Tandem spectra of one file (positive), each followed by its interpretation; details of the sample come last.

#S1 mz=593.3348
343.1685=100%  344.1754=94%  345.1790=21%  466.2359=5%(C26H32N3O5+)  467.2428=5%(C28H35O6+)  468.2512=22%(C26H34N3O5+)
469.2577=19%(C28H37O6+)  470.2633=7%  591.3196=16%  593.3351=39%(C33H45N4O6+ precursor)
Call: Likely formula C33H44N4O6 ([M+H]+, ion C33H45N4O6+). Estimated probability 0.88. tR 265 s.
Ranked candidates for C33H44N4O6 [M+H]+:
- CCC1=C(C)C(=O)NC1CC1=NC(=Cc2[nH]c(CC3NC(=O)C(CC)C3C)c(C)c2CCC(=O)O)C(CCC(=O)O)=C1C (in silico), p=12%
- CCC=C(C)C(Cc1[nH]c(C=C2N=C(CC3NC(=O)C(C)=C3CC)C(C)=C2CCC(=O)O)c(CCC(=O)O)c1C)NC=O, p=4%
- other, p=84%

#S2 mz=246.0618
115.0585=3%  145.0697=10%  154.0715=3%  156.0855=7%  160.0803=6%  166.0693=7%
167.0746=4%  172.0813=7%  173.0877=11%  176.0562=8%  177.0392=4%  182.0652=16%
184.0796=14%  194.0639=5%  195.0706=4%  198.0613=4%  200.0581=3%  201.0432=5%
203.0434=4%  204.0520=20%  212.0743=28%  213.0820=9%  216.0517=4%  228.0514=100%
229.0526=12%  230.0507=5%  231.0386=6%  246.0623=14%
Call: Tentative composition C13H12NO2S+. A better scan would help confirm this. tR 266 s.

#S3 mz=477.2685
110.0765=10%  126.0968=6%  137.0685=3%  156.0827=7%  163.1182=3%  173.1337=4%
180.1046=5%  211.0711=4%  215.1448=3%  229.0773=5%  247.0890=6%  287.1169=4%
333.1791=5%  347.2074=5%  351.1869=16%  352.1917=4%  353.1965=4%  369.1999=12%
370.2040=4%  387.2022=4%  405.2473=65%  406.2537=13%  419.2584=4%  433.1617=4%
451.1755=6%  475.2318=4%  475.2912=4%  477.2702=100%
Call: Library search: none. No confident formula. By mass alone: 173.1337 C13H17+, 156.0827 C11H10N+. tR 267 s.

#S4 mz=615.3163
120.0851=13%  148.0093=14%  202.0882=26%(C12H12NO2+)  210.0817=13%  263.1411=14%  313.1570=18%
315.1721=15%  325.1557=19%  337.2554=17%  343.1681=16%  365.1501=90%  366.1567=41%
367.1636=12%  395.2600=14%  462.2694=56%  463.2732=13%  480.2801=17%  484.2508=22%
490.2314=39%(C26H33N3NaO5+)  491.2401=24%  492.2461=36%(C26H35N3NaO5+)  502.2618=21%  520.2696=24%  536.2371=40%
593.3356=17%  612.3109=39%  613.3044=65%  615.3163=100%(C33H44N4NaO6+ precursor)
Call: Likely formula C33H44N4O6 ([M+Na]+, ion C33H44N4NaO6+). Another ion of the same compound would help confirm this. Estimated probability 0.79. tR 267 s.

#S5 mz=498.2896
86.1029=10%  110.0765=21%  120.0851=10%(C5H14NS+)  125.0995=10%  126.0264=20%  130.0694=33%(C6H12NS+)
145.1054=13%(C8H17S+)  156.0828=37%(C11H10N+)  157.1083=10%  159.0984=10%  159.1253=10%  162.0602=12%(C6H12NO2S+)
166.0911=19%(C6H16NO2S+)  180.1052=10%(C7H18NO2S+)  184.0784=100%(C12H10NO+)  199.1528=11%(C12H23S+)  208.0686=11%  213.1691=11%(C13H25S+)
227.1459=16%  228.0520=15%(C9H10NO6+)  319.2437=13%(C24H31+)  337.2573=30%  452.3118=37%  453.3164=10%
462.2659=31%(C26H40NO4S+)  463.2746=10%  495.2513=9%  496.3037=14%
Call: Tentative composition C26H44NO6S+. Estimated probability 0.80. tR 267 s.

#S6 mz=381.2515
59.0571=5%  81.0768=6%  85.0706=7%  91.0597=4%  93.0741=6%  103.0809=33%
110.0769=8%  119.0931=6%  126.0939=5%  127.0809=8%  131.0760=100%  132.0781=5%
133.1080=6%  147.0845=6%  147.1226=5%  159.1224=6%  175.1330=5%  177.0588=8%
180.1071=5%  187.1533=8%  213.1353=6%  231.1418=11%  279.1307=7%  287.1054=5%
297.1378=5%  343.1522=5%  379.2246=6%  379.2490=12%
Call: Tentative composition C18H37O8+. Another ion of the same compound would help confirm this. Much of the strong signal is not assigned to this ion. tR 270 s.

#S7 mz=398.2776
103.0808=18%  117.0974=4%  131.0757=68%  132.0786=4%  273.1710=3%  331.2119=100%(C17H31O6+)
395.2370=4%  396.2463=7%
Call: Likely formula C18H36O8 ([M+NH4]+, ion C18H40NO8+). Another ion of the same compound would help confirm this. Estimated probability 0.79. tR 270 s.

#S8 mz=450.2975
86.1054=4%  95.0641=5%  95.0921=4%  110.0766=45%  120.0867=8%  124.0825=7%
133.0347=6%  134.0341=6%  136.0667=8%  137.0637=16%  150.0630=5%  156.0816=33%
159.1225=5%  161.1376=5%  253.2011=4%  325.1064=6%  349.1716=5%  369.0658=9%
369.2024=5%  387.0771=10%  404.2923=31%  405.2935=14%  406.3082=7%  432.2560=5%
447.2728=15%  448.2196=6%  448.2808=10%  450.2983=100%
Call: Tentative composition C24H40N3O5+. A better scan would help confirm this. tR 271 s.

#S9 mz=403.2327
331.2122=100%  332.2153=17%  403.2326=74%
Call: Likely formula C18H36O8 ([M+Na]+, ion C18H36NaO8+). Estimated probability 0.85. tR 271 s.
Ranked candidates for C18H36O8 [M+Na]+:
- CC(O)COC(C)COC(C)COC(C)COC(C)COCCC(=O)O, p=30%
- CCC(C)COCCOCCOCCOCCOCCOCCC(=O)O, p=12%
- CC(O)COC(C)COC(C)COC(C)COC(C)COC(C)C(=O)O (in silico), p=3%
- other, p=55%

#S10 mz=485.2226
110.0771=22%  116.0744=13%  120.0863=30%  145.1059=19%(C8H17S+)  156.0823=33%  157.1059=15%(C9H17S+)
159.1202=15%(C9H19S+)  183.1205=16%(C11H19S+)  199.1533=15%(C12H23S+)  209.1367=57%(C13H21S+)  210.1430=23%  211.1523=19%(C13H23S+)
223.1509=14%  227.1462=35%  229.1600=13%(C16H21O+)  233.1690=26%  245.1585=26%(C13H25O2S+)  311.2043=58%
312.2060=13%  333.2223=30%  351.2350=50%(C21H35O2S+)  352.2373=20%  359.1674=18%(C21H27O3S+)  369.2460=100%(C21H37O3S+)
370.2482=38%  387.2590=16%(C24H35O4+)  482.3205=18%  483.3244=15%
Call: Likely formula C24H36O8S ([M+H]+, ion C24H37O8S+). Estimated probability 0.72. tR 273 s.

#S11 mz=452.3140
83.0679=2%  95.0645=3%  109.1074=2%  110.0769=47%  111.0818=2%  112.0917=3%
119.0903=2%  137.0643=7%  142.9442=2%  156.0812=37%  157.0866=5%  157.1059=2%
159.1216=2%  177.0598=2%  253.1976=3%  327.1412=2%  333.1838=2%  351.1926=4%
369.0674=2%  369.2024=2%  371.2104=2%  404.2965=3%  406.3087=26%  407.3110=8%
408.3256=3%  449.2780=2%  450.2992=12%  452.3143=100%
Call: Likely formula C24H41N3O5 ([M+H]+, ion C24H42N3O5+). tR 274 s.

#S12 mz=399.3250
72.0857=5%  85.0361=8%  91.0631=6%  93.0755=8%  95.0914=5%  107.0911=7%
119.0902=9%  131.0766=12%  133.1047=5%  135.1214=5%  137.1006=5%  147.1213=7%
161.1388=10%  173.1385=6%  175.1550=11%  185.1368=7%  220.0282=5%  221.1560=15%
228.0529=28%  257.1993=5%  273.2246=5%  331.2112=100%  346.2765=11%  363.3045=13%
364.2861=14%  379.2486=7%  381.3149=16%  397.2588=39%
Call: Tentative composition C22H43N2O4+. Another ion of the same compound would help confirm this. Much of the strong signal is not assigned to this ion. tR 280 s.

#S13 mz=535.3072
85.0353=10%  120.0855=5%(C5H14NS+)  126.0275=22%  133.1080=6%  135.1225=6%  144.1075=8%
147.1215=6%(C8H19S+)  148.0086=15%(C4H6NO3S+)  162.0602=5%(C6H12NO2S+)  213.1707=6%  231.1784=5%(C13H27OS+)  233.1690=5%
249.1884=24%  337.2567=9%  409.3100=8%  410.2931=41%  411.2974=13%  413.2650=6%(C21H37N2O6+)
429.2319=11%  447.2437=13%(C22H39O7S+)  462.2699=18%  463.2850=21%  465.2560=13%(C22H41O8S+)  483.2621=12%
484.2566=11%  502.2560=7%  533.3462=28%  535.3077=100%(C25H47N2O8S+ precursor)
Call: Tentative composition C25H47N2O8S+. Estimated probability 0.64. tR 281 s.
Ranked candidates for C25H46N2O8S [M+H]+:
- C[N+](C)(C)CC(CC(=O)[O-])OC(=O)CCCCCCCC=CCCCCCC(=O)NCCS(=O)(=O)O (in silico), p=22%
- other, p=78%

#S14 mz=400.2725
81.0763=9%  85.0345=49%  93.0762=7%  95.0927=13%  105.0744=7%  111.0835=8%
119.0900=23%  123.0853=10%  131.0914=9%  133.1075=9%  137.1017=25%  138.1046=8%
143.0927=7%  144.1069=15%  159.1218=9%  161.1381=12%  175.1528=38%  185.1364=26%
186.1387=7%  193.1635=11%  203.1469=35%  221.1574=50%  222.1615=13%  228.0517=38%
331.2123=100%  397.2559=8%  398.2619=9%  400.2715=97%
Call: Composition C21H38NO6+; not identified further. Much of the strong signal is not assigned to this ion. tR 282 s.

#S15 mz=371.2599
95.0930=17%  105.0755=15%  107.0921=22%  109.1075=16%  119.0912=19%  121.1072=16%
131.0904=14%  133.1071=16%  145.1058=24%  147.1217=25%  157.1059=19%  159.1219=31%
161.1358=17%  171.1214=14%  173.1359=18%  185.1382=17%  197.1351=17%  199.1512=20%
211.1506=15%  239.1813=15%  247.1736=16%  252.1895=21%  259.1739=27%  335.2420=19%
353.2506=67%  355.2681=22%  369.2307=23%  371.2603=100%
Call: Composition C24H35O3+; not identified further. Much of the strong signal is not assigned to this ion. tR 283 s.

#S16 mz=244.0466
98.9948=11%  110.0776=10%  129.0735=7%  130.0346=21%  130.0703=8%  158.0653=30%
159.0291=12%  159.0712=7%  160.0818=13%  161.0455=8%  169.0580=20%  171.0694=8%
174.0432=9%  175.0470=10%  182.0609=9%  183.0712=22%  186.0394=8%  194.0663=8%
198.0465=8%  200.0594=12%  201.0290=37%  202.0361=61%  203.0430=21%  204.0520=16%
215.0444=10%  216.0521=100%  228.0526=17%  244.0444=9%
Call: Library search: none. Candidate ion formulas, none certain: C10H14NO2S2+ 0.31. Neutral losses: CO to 216.0521, C2H2O to 202.0361. tR 283 s.

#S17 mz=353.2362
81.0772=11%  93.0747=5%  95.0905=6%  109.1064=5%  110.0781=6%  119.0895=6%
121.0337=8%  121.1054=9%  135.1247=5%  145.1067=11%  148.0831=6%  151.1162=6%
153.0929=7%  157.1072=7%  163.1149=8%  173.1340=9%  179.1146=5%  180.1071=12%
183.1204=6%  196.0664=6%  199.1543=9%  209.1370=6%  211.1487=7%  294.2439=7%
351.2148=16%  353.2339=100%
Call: Composition C20H33O5+; not identified further. A better scan would help confirm this. tR 283 s.

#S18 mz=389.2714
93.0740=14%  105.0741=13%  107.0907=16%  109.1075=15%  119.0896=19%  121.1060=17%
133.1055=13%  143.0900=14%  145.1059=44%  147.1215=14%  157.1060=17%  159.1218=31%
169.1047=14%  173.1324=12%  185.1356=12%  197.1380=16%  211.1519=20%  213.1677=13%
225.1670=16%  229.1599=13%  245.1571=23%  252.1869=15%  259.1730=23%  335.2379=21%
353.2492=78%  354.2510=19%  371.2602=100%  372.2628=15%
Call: Composition C24H37O4+; not identified further. Much of the strong signal is not assigned to this ion. tR 285 s.

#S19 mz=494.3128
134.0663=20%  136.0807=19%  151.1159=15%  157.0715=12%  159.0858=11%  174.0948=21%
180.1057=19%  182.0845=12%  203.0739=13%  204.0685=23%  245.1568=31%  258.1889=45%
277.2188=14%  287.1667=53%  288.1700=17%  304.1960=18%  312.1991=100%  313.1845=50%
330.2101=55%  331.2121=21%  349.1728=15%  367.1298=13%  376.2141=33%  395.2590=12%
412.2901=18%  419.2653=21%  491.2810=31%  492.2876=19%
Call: Tentative composition C27H44NO7+. This spectrum alone may not be enough to confirm it. tR 286 s.

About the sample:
Organism: Mus musculus
Acquired on: impact
Method: LC-MS C18 positive ESI, maXis Impact
Health: Chagas disease (infected)
Material: feces
Time: day 28 post-infection
Treatment: Trypanosoma cruzi infection (CL+Luc)
Infection phase: post
Extract: 50% methanol
Latitude and longitude as deposited: 32.84 N, 117.26 W
MassIVE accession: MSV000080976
